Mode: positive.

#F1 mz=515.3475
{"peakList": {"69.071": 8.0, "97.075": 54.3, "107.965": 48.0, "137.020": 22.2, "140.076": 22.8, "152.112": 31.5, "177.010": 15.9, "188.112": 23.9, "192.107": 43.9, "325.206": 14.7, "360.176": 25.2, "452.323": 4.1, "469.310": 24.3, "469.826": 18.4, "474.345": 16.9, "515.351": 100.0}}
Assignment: Neutral losses: C2H6O to 469.310. Small ions: 69.071 C5H9+. No formula scored well. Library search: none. tR 5.8 min.

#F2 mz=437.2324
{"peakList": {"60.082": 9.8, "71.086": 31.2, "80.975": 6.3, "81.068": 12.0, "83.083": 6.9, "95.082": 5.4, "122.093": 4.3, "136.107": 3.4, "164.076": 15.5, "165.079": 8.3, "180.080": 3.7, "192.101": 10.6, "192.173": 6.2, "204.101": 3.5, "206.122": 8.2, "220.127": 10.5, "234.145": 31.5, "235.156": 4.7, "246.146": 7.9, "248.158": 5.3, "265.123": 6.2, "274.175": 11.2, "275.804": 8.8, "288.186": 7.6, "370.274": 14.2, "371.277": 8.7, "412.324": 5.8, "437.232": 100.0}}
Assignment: Small ions: 71.086 C5H11+, 60.082 C3H10N+. No formula scored well. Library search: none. tR 6.0 min.

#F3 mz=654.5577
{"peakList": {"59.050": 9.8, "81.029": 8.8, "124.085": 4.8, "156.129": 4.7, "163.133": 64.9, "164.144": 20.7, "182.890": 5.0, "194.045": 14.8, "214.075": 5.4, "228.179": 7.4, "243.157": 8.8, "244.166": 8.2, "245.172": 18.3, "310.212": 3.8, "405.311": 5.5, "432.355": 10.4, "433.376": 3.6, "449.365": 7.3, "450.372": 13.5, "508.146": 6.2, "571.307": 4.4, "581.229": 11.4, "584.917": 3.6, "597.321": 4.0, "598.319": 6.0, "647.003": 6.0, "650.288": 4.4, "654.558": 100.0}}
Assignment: Small ions: 164.144 C11H18N+, 59.050 C3H7O+. No formula scored well. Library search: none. tR 6.0 min.

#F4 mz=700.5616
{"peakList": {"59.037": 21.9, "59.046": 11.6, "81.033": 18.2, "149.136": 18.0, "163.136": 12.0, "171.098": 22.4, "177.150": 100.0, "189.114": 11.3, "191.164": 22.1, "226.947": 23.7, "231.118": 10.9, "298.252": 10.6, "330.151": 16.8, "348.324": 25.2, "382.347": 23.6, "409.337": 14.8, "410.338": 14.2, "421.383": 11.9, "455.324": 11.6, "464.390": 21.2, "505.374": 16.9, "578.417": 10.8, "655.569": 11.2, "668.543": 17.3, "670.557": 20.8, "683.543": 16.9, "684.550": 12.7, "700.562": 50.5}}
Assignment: Neutral losses: CH2O to 670.557. Tentative formulas, best first: C47H74NO3+ (80% of fragment height). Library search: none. tR 5.8 min.

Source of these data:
Study organism: Marine sponges, algae and tunicates
Study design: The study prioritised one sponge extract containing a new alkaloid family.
Material: marine sponge n-BuOH extract
Extract: n-BuOH partition of EtOH extract
Method: UPLC-QTOF MS/MS, Agilent 6545
Dataset: Marine Specimens Lab
MassIVE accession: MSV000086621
